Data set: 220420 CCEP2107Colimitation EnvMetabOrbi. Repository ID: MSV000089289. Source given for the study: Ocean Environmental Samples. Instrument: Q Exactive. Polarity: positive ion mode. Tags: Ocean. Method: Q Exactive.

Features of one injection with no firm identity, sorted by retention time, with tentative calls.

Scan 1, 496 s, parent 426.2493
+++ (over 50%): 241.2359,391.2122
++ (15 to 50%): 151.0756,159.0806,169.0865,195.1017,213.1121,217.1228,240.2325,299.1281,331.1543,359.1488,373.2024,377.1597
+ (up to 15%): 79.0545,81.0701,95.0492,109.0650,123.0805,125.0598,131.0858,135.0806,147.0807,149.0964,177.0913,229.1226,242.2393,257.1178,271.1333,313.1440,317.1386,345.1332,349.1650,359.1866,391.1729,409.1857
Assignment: The ion is C22H36NO7+.
Peak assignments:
  391.2122 = C22H31O6+ loss of H2O + NH3
  373.2024 = C22H29O5+ loss of 2 H2O + NH3
  359.1866 = C21H27O5+ loss of CH9NO2
  349.1650 = C19H25O6+ loss of C3H11NO
  331.1543 = C19H23O5+ loss of C3H13NO2
  313.1440 = C19H21O4+ loss of C3H15NO3
  240.2325 = C15H30NO+ loss of C7H6O6
  229.1226 = C15H17O2+ loss of C7H19NO5
  217.1228 = C14H17O2+
  213.1121 = C11H17O4+
  195.1017 = C11H15O3+
  177.0913 = C11H13O2+
  169.0865 = C9H13O3+
  159.0806 = C11H11O+
  151.0756 = C9H11O2+
  149.0964 = C10H13O+
  147.0807 = C10H11O+
  135.0806 = C9H11O+
  131.0858 = C10H11+
  125.0598 = C7H9O2+
  123.0805 = C8H11O+
  109.0650 = C7H9O+
  95.0492 = C6H7O+
  81.0701 = C6H9+
  79.0545 = C6H7+

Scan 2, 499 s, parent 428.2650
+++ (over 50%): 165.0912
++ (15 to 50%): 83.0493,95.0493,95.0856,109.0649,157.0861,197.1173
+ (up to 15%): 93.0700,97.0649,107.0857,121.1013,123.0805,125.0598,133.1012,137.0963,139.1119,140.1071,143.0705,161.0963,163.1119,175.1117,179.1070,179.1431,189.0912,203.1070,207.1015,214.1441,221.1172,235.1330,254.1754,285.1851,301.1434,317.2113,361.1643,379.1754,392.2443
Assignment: Likely formula C22H37NO7 ([M+H]+, ion C22H38NO7+).
Peak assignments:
  392.2443 = C22H34NO5+ loss of 2 H2O
  317.2113 = C20H29O3+ loss of C2H9NO4
  285.1851 = C19H25O2+ loss of C3H13NO5
  254.1754 = C14H24NO3+ loss of C8H14O4
  235.1330 = C14H19O3+ loss of C8H19NO4
  221.1172 = C13H17O3+
  214.1441 = C11H20NO3+
  207.1015 = C12H15O3+
  203.1070 = C13H15O2+
  197.1173 = C11H17O3+
  189.0912 = C12H13O2+
  179.1431 = C12H19O+
  179.1070 = C11H15O2+
  175.1117 = C12H15O+
  165.0912 = C10H13O2+
  163.1119 = C11H15O+
  161.0963 = C11H13O+
  157.0861 = C8H13O3+
  143.0705 = C7H11O3+
  140.1071 = C8H14NO+
  139.1119 = C9H15O+
  137.0963 = C9H13O+
  133.1012 = C10H13+
  125.0598 = C7H9O2+
  123.0805 = C8H11O+
  121.1013 = C9H13+
  109.0649 = C7H9O+
  107.0857 = C8H11+
  97.0649 = C6H9O+
  95.0856 = C7H11+
  95.0493 = C6H7O+
  93.0700 = C7H9+
  83.0493 = C5H7O+

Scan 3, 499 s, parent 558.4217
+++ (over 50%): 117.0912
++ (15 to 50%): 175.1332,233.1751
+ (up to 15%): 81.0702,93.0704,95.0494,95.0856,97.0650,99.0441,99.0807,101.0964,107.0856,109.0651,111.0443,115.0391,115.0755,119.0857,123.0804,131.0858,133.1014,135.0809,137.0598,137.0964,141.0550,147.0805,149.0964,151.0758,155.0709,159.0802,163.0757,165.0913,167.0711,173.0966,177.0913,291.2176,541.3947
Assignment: [M+NH4]+ of C27H56O10; best candidate, uncertain: PPG (9), CC(O)COC(C)COC(C)COC(C)COC(C)COC(C)COC(C)COC(C)COC(C)CO. Class: Organooxygen compounds.
Candidates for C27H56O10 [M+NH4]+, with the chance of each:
  PPG (9), CC(O)COC(C)COC(C)COC(C)COC(C)COC(C)COC(C)COC(C)COC(C)CO: 62%
  other: 38%
Peak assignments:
  233.1751 = C12H25O4+
  175.1332 = C9H19O3+
  167.0711 = C9H11O3+
  159.0802 = C11H11O+
  155.0709 = C8H11O3+
  141.0550 = C7H9O3+
  135.0809 = C9H11O+
  133.1014 = C10H13+
  117.0912 = C6H13O2+
  115.0755 = C6H11O2+
  109.0651 = C7H9O+
  107.0856 = C8H11+
  101.0964 = C6H13O+
  99.0807 = C6H11O+
  97.0650 = C6H9O+
  95.0494 = C6H7O+
  93.0704 = C7H9+
  81.0702 = C6H9+

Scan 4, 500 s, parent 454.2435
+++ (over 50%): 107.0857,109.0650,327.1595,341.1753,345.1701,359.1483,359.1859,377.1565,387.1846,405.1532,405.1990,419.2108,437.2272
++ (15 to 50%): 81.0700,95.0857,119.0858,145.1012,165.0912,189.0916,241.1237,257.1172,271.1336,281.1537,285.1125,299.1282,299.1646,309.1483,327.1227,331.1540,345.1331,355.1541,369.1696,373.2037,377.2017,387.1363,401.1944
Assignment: Likely formula C23H32O8 ([M+NH4]+, ion C23H36NO8+).

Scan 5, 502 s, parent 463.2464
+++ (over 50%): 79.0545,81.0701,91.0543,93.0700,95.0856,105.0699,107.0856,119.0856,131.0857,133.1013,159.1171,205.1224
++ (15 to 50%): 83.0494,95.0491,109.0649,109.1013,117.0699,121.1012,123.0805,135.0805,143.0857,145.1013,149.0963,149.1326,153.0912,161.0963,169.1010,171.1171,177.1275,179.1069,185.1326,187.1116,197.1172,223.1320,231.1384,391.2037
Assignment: Formula candidates: C22H40O8P+ 0.50. If right, neutral C22H39O8P, [M+H]+. Assuming C22H40O8P+: fragment formulas: 391.2037 C22H32O4P+, 231.1384 C15H19O2+, 205.1224 C13H17O2+, 197.1172 C11H17O3+, 187.1116 C13H15O+, 185.1326 C14H17+, 179.1069 C11H15O2+, 177.1275 C12H17O+, 171.1171 C13H15+, 169.1010 C13H13+, 161.0963 C11H13O+, 159.1171 C12H15+, 153.0912 C9H13O2+, 149.1326 C11H17+, 149.0963 C10H13O+, 145.1013 C11H13+, 143.0857 C11H11+, 135.0805 C9H11O+, 133.1013 C10H13+, 131.0857 C10H11+, 123.0805 C8H11O+, 121.1012 C9H13+, 119.0856 C9H11+, 117.0699 C9H9+, 109.1013 C8H13+, 109.0649 C7H9O+, 107.0856 C8H11+, 105.0699 C8H9+, 95.0856 C7H11+, 95.0491 C6H7O+, 93.0700 C7H9+, 91.0543 C7H7+, 83.0494 C5H7O+, 81.0701 C6H9+, 79.0545 C6H7+.

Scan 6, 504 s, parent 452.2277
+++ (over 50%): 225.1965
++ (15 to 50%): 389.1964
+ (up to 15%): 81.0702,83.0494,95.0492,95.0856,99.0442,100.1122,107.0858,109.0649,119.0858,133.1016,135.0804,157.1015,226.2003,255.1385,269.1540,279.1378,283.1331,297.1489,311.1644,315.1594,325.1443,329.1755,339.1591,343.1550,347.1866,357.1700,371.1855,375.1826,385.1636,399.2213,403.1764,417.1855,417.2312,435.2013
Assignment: Likely formula C23H30O8 ([M+NH4]+, ion C23H34NO8+). Some main peaks are unassigned, so the spectrum may be mixed.

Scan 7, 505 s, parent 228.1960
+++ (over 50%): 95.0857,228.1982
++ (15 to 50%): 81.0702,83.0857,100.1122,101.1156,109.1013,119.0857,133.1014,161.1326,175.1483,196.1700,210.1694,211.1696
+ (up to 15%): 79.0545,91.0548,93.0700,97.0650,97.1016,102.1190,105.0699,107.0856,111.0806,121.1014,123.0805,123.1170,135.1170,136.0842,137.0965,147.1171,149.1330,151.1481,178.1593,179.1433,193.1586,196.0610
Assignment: Precursor loses NH3 to 211.1696, CH4O to 196.1700, H2O + NH3 to 193.1586. Low-mass fragments fit 151.1481 C11H19+, 123.1170 C9H15+, 111.0806 C7H11O+, 109.1013 C8H13+, 100.1122 C6H14N+, 97.1016 C7H13+, 97.0650 C6H9O+, 95.0857 C7H11+, 83.0857 C6H11+, 81.0702 C6H9+.

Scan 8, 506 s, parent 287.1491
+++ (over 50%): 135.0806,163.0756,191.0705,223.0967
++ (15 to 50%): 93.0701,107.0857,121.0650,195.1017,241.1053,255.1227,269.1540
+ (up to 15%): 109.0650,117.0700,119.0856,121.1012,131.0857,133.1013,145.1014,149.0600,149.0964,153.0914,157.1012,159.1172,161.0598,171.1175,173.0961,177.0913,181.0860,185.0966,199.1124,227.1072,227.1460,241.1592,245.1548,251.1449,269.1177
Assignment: Likely formula C14H22O6 ([M+H]+, ion C14H23O6+).
Peak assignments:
  255.1227 = C13H19O5+ loss of CH4O
  223.0967 = C12H15O4+ loss of C2H8O2
  195.1017 = C11H15O3+ loss of C3H8O3
  191.0705 = C11H11O3+ loss of C3H12O3
  185.0966 = C13H13O+ loss of CH10O5
  181.0860 = C10H13O3+ loss of C4H10O3
  177.0913 = C11H13O2+ loss of C3H10O4
  173.0961 = C12H13O+ loss of C2H10O5
  171.1175 = C13H15+ loss of CH8O6
  159.1172 = C12H15+ loss of C2H8O6
  157.1012 = C12H13+ loss of C2H10O6
  153.0914 = C9H13O2+ loss of C5H10O4
  149.0964 = C10H13O+ loss of C4H10O5
  149.0600 = C9H9O2+ loss of C5H14O4
  145.1014 = C11H13+ loss of C3H10O6
  135.0806 = C9H11O+ loss of C5H12O5
  133.1013 = C10H13+ loss of C4H10O6
  131.0857 = C10H11+ loss of C4H12O6
  121.1012 = C9H13+ loss of C5H10O6
  121.0650 = C8H9O+ loss of C6H14O5
  119.0856 = C9H11+ loss of C5H12O6
  117.0700 = C9H9+ loss of C5H14O6
  109.0650 = C7H9O+ loss of C7H14O5
  107.0857 = C8H11+ loss of C6H12O6
  93.0701 = C7H9+ loss of C7H14O6

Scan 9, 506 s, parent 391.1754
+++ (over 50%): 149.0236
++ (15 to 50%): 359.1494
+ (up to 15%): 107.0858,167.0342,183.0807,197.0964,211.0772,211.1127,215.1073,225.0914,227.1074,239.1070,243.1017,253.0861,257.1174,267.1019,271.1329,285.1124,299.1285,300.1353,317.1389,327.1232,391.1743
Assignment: Likely formula C21H26O7 ([M+H]+, ion C21H27O7+).
Peak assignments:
  391.1743 = C21H27O7+ (precursor)
  359.1494 = C20H23O6+ loss of CH4O
  327.1232 = C19H19O5+ loss of C2H8O2
  299.1285 = C18H19O4+ loss of C3H8O3
  285.1124 = C17H17O4+ loss of C4H10O3
  257.1174 = C16H17O3+ loss of C5H10O4
  239.1070 = C16H15O2+ loss of C5H12O5
  225.0914 = C15H13O2+ loss of C6H14O5
  197.0964 = C14H13O+ loss of C7H14O6
  167.0342 = C8H7O4+
  149.0236 = C8H5O3+

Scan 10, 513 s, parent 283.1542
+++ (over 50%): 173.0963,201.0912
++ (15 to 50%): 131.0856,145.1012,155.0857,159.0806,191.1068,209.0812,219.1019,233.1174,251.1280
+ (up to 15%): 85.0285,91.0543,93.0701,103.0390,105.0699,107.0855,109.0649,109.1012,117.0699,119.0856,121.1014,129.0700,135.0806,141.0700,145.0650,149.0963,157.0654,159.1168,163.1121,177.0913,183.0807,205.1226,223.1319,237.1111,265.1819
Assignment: Likely formula C15H22O5 ([M+H]+, ion C15H23O5+).
Peak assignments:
  251.1280 = C14H19O4+ loss of CH4O
  233.1174 = C14H17O3+ loss of CH6O2
  219.1019 = C13H15O3+ loss of C2H8O2
  209.0812 = C11H13O4+ loss of C4H10O
  205.1226 = C13H17O2+ loss of C2H6O3
  201.0912 = C13H13O2+ loss of C2H10O3
  191.1068 = C12H15O2+ loss of C3H8O3
  183.0807 = C13H11O+ loss of C2H12O4
  177.0913 = C11H13O2+ loss of C4H10O3
  173.0963 = C12H13O+ loss of C3H10O4
  163.1121 = C11H15O+ loss of C4H8O4
  159.1168 = C12H15+ loss of C3H8O5
  155.0857 = C12H11+ loss of C3H12O5
  149.0963 = C10H13O+ loss of C5H10O4
  145.1012 = C11H13+ loss of C4H10O5
  145.0650 = C10H9O+ loss of C5H14O4
  141.0700 = C11H9+ loss of C4H14O5
  135.0806 = C9H11O+ loss of C6H12O4
  131.0856 = C10H11+ loss of C5H12O5
  129.0700 = C10H9+ loss of C5H14O5
  121.1014 = C9H13+ loss of C6H10O5
  119.0856 = C9H11+ loss of C6H12O5
  117.0699 = C9H9+ loss of C6H14O5
  109.1012 = C8H13+ loss of C7H10O5
  109.0649 = C7H9O+ loss of C8H14O4
  107.0855 = C8H11+ loss of C7H12O5
  105.0699 = C8H9+ loss of C7H14O5
  103.0390 = C4H7O3+ loss of C11H16O2
  93.0701 = C7H9+ loss of C8H14O5
  91.0543 = C7H7+ loss of C8H16O5
  85.0285 = C4H5O2+ loss of C11H18O3

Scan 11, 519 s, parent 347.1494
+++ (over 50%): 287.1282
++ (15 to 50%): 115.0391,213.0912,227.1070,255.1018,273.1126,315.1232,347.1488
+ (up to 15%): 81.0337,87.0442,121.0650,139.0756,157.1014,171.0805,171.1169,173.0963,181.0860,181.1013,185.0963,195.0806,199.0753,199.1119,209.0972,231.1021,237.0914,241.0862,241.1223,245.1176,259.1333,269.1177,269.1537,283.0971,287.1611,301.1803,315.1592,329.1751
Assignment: Best ion formula, uncertain: C19H23O6+.
Peak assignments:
  347.1488 = C19H23O6+ (precursor)
  315.1232 = C18H19O5+ loss of CH4O
  287.1282 = C17H19O4+ loss of C2H4O2
  283.0971 = C17H15O4+ loss of C2H8O2
  273.1126 = C16H17O4+ loss of C3H6O2
  269.1537 = C18H21O2+ loss of CH2O4
  269.1177 = C17H17O3+ loss of C2H6O3
  259.1333 = C16H19O3+ loss of C3H4O3
  255.1018 = C16H15O3+ loss of C3H8O3
  245.1176 = C15H17O3+ loss of C4H6O3
  241.1223 = C16H17O2+ loss of C3H6O4
  241.0862 = C15H13O3+ loss of C4H10O3
  237.0914 = C16H13O2+ loss of C3H10O4
  231.1021 = C14H15O3+ loss of C5H8O3
  227.1070 = C15H15O2+ loss of C4H8O4
  213.0912 = C14H13O2+ loss of C5H10O4
  209.0972 = C15H13O+ loss of C4H10O5
  199.1119 = C14H15O+ loss of C5H8O5
  199.0753 = C13H11O2+ loss of C6H12O4
  195.0806 = C14H11O+ loss of C5H12O5
  185.0963 = C13H13O+ loss of C6H10O5
  181.0860 = C10H13O3+ loss of C9H10O3
  171.0805 = C12H11O+ loss of C7H12O5
  157.1014 = C12H13+ loss of C7H10O6
  139.0756 = C8H11O2+
  121.0650 = C8H9O+
  115.0391 = C5H7O3+
  87.0442 = C4H7O2+
  81.0337 = C5H5O+

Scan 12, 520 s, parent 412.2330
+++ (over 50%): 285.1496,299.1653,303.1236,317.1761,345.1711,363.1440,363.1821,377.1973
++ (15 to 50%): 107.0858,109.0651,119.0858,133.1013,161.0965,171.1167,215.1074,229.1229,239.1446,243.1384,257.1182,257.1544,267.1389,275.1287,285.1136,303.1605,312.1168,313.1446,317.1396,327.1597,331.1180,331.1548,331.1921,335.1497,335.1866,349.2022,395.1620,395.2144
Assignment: Likely formula C21H30O7 ([M+NH4]+, ion C21H34NO7+).
Peak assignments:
  377.1973 = C21H29O6+ loss of H2O + NH3
  349.2022 = C20H29O5+ loss of CH5NO2
  345.1711 = C20H25O5+ loss of CH9NO2
  335.1866 = C19H27O5+ loss of C2H7NO2
  335.1497 = C18H23O6+ loss of C3H11NO
  331.1548 = C19H23O5+ loss of C2H11NO2
  327.1597 = C20H23O4+ loss of CH11NO3
  317.1761 = C19H25O4+ loss of C2H9NO3
  317.1396 = C18H21O5+ loss of C3H13NO2
  313.1446 = C19H21O4+ loss of C2H13NO3
  299.1653 = C19H23O3+ loss of C2H11NO4
  285.1496 = C18H21O3+ loss of C3H13NO4
  267.1389 = C18H19O2+ loss of C3H15NO5
  215.1074 = C14H15O2+ loss of C7H19NO5
  171.1167 = C13H15+
  161.0965 = C11H13O+
  133.1013 = C10H13+
  119.0858 = C9H11+
  109.0651 = C7H9O+
  107.0858 = C8H11+

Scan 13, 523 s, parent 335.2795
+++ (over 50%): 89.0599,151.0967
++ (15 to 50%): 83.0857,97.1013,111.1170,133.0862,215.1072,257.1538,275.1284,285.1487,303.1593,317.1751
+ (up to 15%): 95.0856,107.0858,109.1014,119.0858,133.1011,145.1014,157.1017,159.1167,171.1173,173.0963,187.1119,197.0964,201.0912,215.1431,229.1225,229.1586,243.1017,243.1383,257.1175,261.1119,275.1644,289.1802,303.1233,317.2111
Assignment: Likely formula C18H38O5 ([M+H]+, ion C18H39O5+).
Candidates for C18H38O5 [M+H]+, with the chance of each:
  12-[2-[2-(2-hydroxyethoxy)ethoxy]ethoxy]dodecan-1-ol, OCCCCCCCCCCCCOCCOCCOCCO: 10%
  1-[2-[2-(2-hydroxyethoxy)ethoxy]ethoxy]dodecan-2-ol, CCCCCCCCCCC(O)COCCOCCOCCO: 8%
  other: 82%
Peak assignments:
  159.1167 = C12H15+ loss of C6H24O5
  151.0967 = C6H15O4+ loss of C12H24O
  145.1014 = C11H13+ loss of C7H26O5
  133.1011 = C10H13+
  119.0858 = C9H11+
  111.1170 = C8H15+
  109.1014 = C8H13+
  107.0858 = C8H11+
  97.1013 = C7H13+
  95.0856 = C7H11+
  83.0857 = C6H11+

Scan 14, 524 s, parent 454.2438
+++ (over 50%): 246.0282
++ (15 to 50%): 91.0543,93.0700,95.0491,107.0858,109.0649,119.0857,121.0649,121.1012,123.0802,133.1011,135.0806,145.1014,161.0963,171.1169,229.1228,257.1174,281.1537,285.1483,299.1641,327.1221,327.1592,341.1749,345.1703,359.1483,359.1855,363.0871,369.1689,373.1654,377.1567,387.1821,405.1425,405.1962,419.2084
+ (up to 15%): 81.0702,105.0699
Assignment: Likely formula C23H32O8 ([M+NH4]+, ion C23H36NO8+).
Peak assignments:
  373.1654 = C21H25O6+ loss of C2H11NO2
  359.1855 = C21H27O5+ loss of C2H9NO3
  359.1483 = C20H23O6+ loss of C3H13NO2
  345.1703 = C20H25O5+ loss of C3H11NO3
  341.1749 = C21H25O4+ loss of C2H11NO4
  327.1592 = C20H23O4+ loss of C3H13NO4
  229.1228 = C15H17O2+
  171.1169 = C13H15+
  161.0963 = C11H13O+
  145.1014 = C11H13+
  135.0806 = C9H11O+
  133.1011 = C10H13+
  123.0802 = C8H11O+
  121.1012 = C9H13+
  121.0649 = C8H9O+
  119.0857 = C9H11+
  109.0649 = C7H9O+
  107.0858 = C8H11+
  105.0699 = C8H9+
  95.0491 = C6H7O+
  93.0700 = C7H9+
  91.0543 = C7H7+
  81.0702 = C6H9+

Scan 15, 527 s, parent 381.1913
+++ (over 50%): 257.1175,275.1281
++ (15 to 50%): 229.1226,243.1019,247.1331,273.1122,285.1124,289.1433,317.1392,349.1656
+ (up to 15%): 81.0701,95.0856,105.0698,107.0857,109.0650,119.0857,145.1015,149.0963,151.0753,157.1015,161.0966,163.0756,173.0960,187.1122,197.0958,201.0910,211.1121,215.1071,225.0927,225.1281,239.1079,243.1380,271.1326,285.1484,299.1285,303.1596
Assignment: Likely formula C20H28O7 ([M+H]+, ion C20H29O7+).
Peak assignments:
  349.1656 = C19H25O6+ loss of CH4O
  317.1392 = C18H21O5+ loss of C2H8O2
  303.1596 = C18H23O4+ loss of C2H6O3
  299.1285 = C18H19O4+ loss of C2H10O3
  289.1433 = C17H21O4+ loss of C3H8O3
  285.1484 = C18H21O3+ loss of C2H8O4
  285.1124 = C17H17O4+ loss of C3H12O3
  275.1281 = C16H19O4+ loss of C4H10O3
  271.1326 = C17H19O3+ loss of C3H10O4
  247.1331 = C15H19O3+ loss of C5H10O4
  243.1380 = C16H19O2+ loss of C4H10O5
  229.1226 = C15H17O2+ loss of C5H12O5
  215.1071 = C14H15O2+ loss of C6H14O5
  201.0910 = C13H13O2+ loss of C7H16O5
  197.0958 = C14H13O+ loss of C6H16O6
  187.1122 = C13H15O+ loss of C7H14O6
  173.0960 = C12H13O+
  163.0756 = C10H11O2+
  161.0966 = C11H13O+
  157.1015 = C12H13+
  151.0753 = C9H11O2+
  149.0963 = C10H13O+
  145.1015 = C11H13+
  119.0857 = C9H11+
  109.0650 = C7H9O+
  107.0857 = C8H11+
  105.0698 = C8H9+
  95.0856 = C7H11+
  81.0701 = C6H9+

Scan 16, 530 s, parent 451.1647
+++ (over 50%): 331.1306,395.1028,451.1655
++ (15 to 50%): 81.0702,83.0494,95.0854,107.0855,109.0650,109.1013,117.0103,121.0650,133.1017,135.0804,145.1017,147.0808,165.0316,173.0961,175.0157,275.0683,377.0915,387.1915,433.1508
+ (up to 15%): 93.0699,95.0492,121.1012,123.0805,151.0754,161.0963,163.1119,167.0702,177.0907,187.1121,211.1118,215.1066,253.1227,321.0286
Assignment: Formula candidates: C19H33O8P2+ 0.78; C24H29NaO5P+ 0.15. If right, neutral C19H32O8P2, [M+H]+. Assuming C19H33O8P2+: assigned ions: 395.1028 C15H25O8P2+, 377.0915 C15H23O7P2+, 321.0286 C11H15O7P2+, 253.1227 C17H17O2+, 215.1066 C14H15O2+, 211.1118 C15H15O+, 187.1121 C13H15O+, 177.0907 C11H13O2+, 175.0157 C6H8O4P+, 173.0961 C12H13O+, 167.0702 C9H11O3+, 165.0316 C5H10O4P+, 163.1119 C11H15O+, 161.0963 C11H13O+, 151.0754 C9H11O2+, 147.0808 C10H11O+, 145.1017 C11H13+, 135.0804 C9H11O+, 133.1017 C10H13+, 123.0805 C8H11O+, 121.1012 C9H13+, 121.0650 C8H9O+, 109.1013 C8H13+, 109.0650 C7H9O+, 107.0855 C8H11+, 95.0854 C7H11+, 95.0492 C6H7O+, 93.0699 C7H9+, 83.0494 C5H7O+, 81.0702 C6H9+. Precursor loses C4H8 to 395.1028.
